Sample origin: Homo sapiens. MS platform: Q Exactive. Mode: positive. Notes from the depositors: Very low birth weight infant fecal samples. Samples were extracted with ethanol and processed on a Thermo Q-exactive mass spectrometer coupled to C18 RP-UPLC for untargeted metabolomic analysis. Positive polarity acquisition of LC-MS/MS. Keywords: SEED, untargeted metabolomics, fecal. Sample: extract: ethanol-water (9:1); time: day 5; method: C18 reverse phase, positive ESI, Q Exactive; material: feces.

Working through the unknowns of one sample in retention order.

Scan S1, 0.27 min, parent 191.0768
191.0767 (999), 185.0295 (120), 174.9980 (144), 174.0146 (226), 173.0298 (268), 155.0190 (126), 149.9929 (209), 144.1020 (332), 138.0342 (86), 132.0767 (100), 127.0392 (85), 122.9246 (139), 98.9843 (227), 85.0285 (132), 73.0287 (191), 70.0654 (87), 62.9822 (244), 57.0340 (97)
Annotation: No annotation.

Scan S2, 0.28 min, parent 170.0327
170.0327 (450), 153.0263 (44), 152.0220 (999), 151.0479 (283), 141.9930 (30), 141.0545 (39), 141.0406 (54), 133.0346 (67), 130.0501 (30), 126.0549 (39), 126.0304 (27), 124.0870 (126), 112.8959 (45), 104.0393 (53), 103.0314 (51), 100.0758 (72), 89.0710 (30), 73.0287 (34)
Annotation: Mass differences fit H2O to 152.0220. Formula candidates: C4H9KN3O2+ (29% of fragment height).

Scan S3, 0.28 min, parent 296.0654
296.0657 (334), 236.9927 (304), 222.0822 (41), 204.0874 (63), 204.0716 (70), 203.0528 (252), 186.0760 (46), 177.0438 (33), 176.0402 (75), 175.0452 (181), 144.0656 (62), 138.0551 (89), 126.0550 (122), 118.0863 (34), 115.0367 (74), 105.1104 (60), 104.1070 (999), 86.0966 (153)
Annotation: Mass differences fit C3H9N to 236.9927. By mass alone: 144.0656 C6H10NO3+, 104.1070 C5H14NO+, 86.0966 C5H12N+.

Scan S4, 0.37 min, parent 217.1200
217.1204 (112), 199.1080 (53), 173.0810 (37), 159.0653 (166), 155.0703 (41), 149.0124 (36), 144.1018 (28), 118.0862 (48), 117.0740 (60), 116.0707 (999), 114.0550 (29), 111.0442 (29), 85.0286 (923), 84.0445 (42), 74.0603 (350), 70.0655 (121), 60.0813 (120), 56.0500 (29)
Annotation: Likely formula C9H16N2O4 ([M+H]+, ion C9H17N2O4+). Class: Carboxylic acids and derivatives.
Fragment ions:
  217.1204 precursor
  199.1080 C9H15N2O3+ (loss of H2O)
  159.0653 C7H11O4+ (loss of C2H6N2)
  155.0703 C8H11O3+ (loss of CH6N2O)
  118.0862 C5H12NO2+ (loss of C4H5NO2)
  116.0707 C5H10NO2+
  85.0286 C4H5O2+
  84.0445 C4H6NO+
  74.0603 C3H8NO+
  70.0655 C4H8N+
  60.0813 C3H10N+

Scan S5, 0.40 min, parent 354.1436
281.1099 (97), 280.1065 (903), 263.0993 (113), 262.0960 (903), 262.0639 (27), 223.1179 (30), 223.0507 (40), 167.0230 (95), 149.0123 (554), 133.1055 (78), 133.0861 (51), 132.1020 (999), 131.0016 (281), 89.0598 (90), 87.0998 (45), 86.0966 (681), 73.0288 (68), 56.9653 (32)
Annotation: By mass alone: 89.0598 C4H9O2+, 86.0966 C5H12N+, 73.0288 C3H5O2+.

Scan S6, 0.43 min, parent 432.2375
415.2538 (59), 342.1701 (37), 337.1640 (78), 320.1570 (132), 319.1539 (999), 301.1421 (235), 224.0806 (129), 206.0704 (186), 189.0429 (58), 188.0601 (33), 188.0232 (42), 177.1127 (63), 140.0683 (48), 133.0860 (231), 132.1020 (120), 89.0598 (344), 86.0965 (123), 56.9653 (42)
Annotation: By mass alone: 89.0598 C4H9O2+, 86.0965 C5H12N+.

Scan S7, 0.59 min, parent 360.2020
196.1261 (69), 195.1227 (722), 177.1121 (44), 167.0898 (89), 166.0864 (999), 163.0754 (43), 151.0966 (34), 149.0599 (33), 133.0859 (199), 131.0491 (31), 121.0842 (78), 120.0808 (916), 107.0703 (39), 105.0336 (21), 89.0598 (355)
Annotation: Formula candidates: C17H30NO7+ (83% of fragment height). Assuming C17H30NO7+: fragment formulas: 195.1227 C8H19O5+, 177.1121 C8H17O4+, 166.0864 C9H12NO2+, 163.0754 C10H11O2+, 133.0859 C6H13O3+, 89.0598 C4H9O2+.

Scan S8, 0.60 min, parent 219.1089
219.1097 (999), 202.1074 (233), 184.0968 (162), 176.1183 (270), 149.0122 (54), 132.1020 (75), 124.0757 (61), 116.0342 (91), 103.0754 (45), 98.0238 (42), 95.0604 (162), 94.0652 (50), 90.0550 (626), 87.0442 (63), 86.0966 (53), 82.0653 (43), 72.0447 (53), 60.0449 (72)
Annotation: By mass alone: 116.0342 C4H6NO3+, 98.0238 C4H4NO2+, 95.0604 C5H7N2+, 94.0652 C6H8N+, 90.0550 C3H8NO2+, 87.0442 C4H7O2+, 86.0966 C5H12N+, 82.0653 C5H8N+, 72.0447 C3H6NO+, 60.0449 C2H6NO+.

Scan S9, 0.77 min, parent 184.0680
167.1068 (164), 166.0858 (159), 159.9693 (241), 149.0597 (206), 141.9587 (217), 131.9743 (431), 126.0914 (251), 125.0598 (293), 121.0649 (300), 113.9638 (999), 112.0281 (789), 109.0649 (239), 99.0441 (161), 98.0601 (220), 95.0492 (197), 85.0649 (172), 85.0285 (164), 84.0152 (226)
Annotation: By mass alone: 85.0285 C4H5O2+.

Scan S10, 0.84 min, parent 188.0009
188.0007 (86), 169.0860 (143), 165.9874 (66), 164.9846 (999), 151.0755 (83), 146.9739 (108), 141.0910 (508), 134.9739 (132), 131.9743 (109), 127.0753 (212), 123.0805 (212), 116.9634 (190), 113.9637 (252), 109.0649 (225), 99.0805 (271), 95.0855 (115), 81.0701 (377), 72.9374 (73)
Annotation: Reads as iron adduct ion (FeC5H10NO3+).

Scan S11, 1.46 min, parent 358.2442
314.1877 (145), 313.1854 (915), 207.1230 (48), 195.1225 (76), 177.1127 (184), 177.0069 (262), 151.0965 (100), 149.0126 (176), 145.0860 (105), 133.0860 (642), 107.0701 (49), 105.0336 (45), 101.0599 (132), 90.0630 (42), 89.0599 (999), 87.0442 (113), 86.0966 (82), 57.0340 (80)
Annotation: Likely formula C15H32O8 ([M+NH4]+, ion C15H36NO8+).
Fragment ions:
  313.1854 C13H29O8+ (loss of C2H7N)
  195.1225 C8H19O5+
  177.1127 C8H17O4+
  151.0965 C6H15O4+
  145.0860 C7H13O3+
  133.0860 C6H13O3+
  107.0701 C4H11O3+
  105.0336 C7H5O+
  101.0599 C5H9O2+
  89.0599 C4H9O2+
  87.0442 C4H7O2+
  57.0340 C3H5O+

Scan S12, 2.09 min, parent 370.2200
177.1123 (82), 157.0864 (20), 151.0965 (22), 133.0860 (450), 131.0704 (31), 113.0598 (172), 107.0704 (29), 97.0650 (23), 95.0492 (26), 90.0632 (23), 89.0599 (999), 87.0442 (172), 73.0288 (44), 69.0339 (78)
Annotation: By mass alone: 89.0599 C4H9O2+, 87.0442 C4H7O2+, 69.0339 C4H5O+.

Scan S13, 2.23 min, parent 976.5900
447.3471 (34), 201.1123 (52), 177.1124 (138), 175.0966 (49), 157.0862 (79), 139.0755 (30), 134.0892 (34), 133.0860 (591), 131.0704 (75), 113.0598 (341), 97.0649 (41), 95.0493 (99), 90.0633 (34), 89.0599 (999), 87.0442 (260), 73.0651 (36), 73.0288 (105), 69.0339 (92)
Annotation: By mass alone: 89.0599 C4H9O2+, 87.0442 C4H7O2+, 73.0288 C3H5O2+, 69.0339 C4H5O+.

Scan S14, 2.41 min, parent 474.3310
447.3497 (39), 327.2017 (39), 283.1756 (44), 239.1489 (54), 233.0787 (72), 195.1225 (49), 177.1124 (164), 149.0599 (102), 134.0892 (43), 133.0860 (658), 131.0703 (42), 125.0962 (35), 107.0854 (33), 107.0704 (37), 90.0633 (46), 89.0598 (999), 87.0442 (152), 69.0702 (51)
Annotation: Likely formula C21H44O10 ([M+NH4]+, ion C21H48NO10+). Class: Organooxygen compounds.
Structure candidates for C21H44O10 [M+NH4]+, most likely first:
  CCCOCCOCCOCCOCCOCCOCCOCCOCCOCCO, p=10%
  CC(O)COC(C)COC(C)COCCOCCOCCOCCOCCOCCO (in silico), p=8%
  CC(CO)OCC(C)OCC(C)OCCOCCOCCOCCOCCOCCO (in silico), p=7%
  CC(C)OCCOCCOCCOCCOCCOCCOCCOCCOCCO, p=3%
  other, p=72%
Fragment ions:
  283.1756 C12H27O7+
  239.1489 C10H23O6+
  195.1225 C8H19O5+
  177.1124 C8H17O4+
  149.0599 C9H9O2+
  133.0860 C6H13O3+
  131.0703 C6H11O3+
  89.0598 C4H9O2+
  87.0442 C4H7O2+
  69.0702 C5H9+

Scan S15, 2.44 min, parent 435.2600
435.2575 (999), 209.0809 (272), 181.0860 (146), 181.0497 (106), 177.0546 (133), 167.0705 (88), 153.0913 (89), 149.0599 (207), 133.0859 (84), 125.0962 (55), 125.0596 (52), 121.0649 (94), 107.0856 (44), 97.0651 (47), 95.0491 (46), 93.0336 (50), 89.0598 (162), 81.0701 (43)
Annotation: By mass alone: 107.0856 C8H11+, 97.0651 C6H9O+, 89.0598 C4H9O2+, 81.0701 C6H9+. Formula candidates: C22H35N4O5+ (100% of fragment height).

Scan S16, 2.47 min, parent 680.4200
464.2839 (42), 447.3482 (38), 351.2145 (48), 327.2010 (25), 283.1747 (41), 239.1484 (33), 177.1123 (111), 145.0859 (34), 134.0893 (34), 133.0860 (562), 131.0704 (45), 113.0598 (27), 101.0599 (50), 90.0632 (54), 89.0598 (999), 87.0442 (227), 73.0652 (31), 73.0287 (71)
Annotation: By mass alone: 89.0598 C4H9O2+, 87.0442 C4H7O2+, 73.0287 C3H5O2+. Formula candidates: C37H62NO8S+ (93% of fragment height).

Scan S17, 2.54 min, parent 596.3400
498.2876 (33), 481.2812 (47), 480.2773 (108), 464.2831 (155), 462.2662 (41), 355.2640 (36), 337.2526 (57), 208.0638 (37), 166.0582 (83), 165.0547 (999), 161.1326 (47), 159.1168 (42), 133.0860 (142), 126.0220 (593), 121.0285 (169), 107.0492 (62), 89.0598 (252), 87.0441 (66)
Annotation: By mass alone: 89.0598 C4H9O2+, 87.0441 C4H7O2+.

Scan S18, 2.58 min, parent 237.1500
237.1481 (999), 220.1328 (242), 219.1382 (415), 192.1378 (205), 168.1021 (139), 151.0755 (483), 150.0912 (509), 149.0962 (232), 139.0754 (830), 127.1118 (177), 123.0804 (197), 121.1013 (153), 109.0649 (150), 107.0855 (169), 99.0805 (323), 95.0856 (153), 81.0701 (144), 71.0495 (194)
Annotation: Likely formula C14H20O3 ([M+H]+, ion C14H21O3+).
Fragment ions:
  237.1481 precursor
  219.1382 C14H19O2+ (loss of H2O)
  151.0755 C9H11O2+ (loss of C5H10O)
  149.0962 C10H13O+ (loss of C4H8O2)
  139.0754 C8H11O2+ (loss of C6H10O)
  127.1118 C8H15O+
  123.0804 C8H11O+
  121.1013 C9H13+
  109.0649 C7H9O+
  107.0855 C8H11+
  99.0805 C6H11O+
  95.0856 C7H11+
  81.0701 C6H9+
  71.0495 C4H7O+

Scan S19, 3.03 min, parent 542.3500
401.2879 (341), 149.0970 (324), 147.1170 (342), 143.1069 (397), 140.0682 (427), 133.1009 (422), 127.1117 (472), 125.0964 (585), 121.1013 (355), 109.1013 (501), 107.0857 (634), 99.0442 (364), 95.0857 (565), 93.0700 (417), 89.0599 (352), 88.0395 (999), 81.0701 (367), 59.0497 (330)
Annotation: Likely formula C29H51NO6S ([M+H]+, ion C29H52NO6S+). Class: Steroids and steroid derivatives. A better scan would help confirm this.
Fragment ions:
  149.0970 C10H13O+
  147.1170 C11H15+
  143.1069 C8H15O2+
  133.1009 C10H13+
  127.1117 C8H15O+
  125.0964 C8H13O+
  121.1013 C9H13+
  109.1013 C8H13+
  107.0857 C8H11+
  99.0442 C5H7O2+
  95.0857 C7H11+
  93.0700 C7H9+
  88.0395 C3H6NO2+
  81.0701 C6H9+
  59.0497 C3H7O+

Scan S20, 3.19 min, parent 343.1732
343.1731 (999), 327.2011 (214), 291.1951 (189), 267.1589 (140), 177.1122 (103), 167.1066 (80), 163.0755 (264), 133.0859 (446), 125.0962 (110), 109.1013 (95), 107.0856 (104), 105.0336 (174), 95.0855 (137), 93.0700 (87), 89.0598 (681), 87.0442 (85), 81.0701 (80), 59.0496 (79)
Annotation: By mass alone: 109.1013 C8H13+, 107.0856 C8H11+, 95.0855 C7H11+, 93.0700 C7H9+, 89.0598 C4H9O2+, 87.0442 C4H7O2+, 81.0701 C6H9+, 59.0496 C3H7O+. Formula candidates: C17H27O7+ (85% of fragment height); C15H28NaO7+ (81% of fragment height).

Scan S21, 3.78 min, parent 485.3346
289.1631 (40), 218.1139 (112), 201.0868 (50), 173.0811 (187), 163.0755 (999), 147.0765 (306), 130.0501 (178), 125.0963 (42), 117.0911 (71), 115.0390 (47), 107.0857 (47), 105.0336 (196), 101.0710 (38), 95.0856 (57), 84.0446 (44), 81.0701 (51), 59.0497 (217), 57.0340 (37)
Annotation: By mass alone: 147.0765 C5H11N2O3+, 130.0501 C5H8NO3+, 95.0856 C7H11+, 81.0701 C6H9+, 59.0497 C3H7O+.

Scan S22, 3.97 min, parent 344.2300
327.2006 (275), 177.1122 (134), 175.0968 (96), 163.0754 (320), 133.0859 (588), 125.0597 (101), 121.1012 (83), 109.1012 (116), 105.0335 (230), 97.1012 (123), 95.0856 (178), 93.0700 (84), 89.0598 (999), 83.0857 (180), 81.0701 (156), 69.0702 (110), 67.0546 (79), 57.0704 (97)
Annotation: Likely heptaethylene glycol, OCCOCCOCCOCCOCCOCCOCCO (C14H30O8, [M+NH4]+). A better scan would help confirm this.
Structure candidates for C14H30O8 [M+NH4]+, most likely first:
  heptaethylene glycol, OCCOCCOCCOCCOCCOCCOCCO, p=73%
  other, p=27%
Fragment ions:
  327.2006 C14H31O8+ (loss of NH3)
  177.1122 C8H17O4+ from *CCOCCOCCOCCO
  175.0968 C8H15O4+
  163.0754 C10H11O2+
  133.0859 C6H13O3+ from *CCOCCOCCO
  125.0597 C7H9O2+
  121.1012 C9H13+
  109.1012 C8H13+
  105.0335 C7H5O+
  97.1012 C7H13+
  95.0856 C7H11+
  93.0700 C7H9+
  89.0598 C4H9O2+ from *CCOCCO
  83.0857 C6H11+
  81.0701 C6H9+
  69.0702 C5H9+
  67.0546 C5H7+
  57.0704 C4H9+

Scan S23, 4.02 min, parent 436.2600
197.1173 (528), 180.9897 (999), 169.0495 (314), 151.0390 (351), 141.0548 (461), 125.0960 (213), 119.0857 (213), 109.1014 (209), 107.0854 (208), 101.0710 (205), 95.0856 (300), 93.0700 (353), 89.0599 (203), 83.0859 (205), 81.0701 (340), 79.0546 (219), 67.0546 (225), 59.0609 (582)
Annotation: By mass alone: 119.0857 C9H11+, 109.1014 C8H13+, 107.0854 C8H11+, 101.0710 C4H9N2O+, 95.0856 C7H11+, 93.0700 C7H9+, 89.0599 C4H9O2+, 83.0859 C6H11+, 81.0701 C6H9+, 79.0546 C6H7+, 67.0546 C5H7+, 59.0609 C2H7N2+.

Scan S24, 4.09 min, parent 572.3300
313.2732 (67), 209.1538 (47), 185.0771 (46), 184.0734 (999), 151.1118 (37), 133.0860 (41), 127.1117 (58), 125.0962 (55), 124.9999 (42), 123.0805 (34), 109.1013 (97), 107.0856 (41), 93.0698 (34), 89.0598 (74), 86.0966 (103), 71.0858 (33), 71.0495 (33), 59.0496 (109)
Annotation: By mass alone: 109.1013 C8H13+, 89.0598 C4H9O2+, 86.0966 C5H12N+, 59.0496 C3H7O+.

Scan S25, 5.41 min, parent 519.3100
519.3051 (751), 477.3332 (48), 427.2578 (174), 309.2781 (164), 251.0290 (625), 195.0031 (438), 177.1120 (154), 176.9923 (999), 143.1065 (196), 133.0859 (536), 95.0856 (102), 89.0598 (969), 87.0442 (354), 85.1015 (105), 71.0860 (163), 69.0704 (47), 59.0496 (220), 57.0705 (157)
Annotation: By mass alone: 95.0856 C7H11+, 89.0598 C4H9O2+, 87.0442 C4H7O2+, 85.1015 C6H13+, 71.0860 C5H11+, 59.0496 C3H7O+, 57.0705 C4H9+.
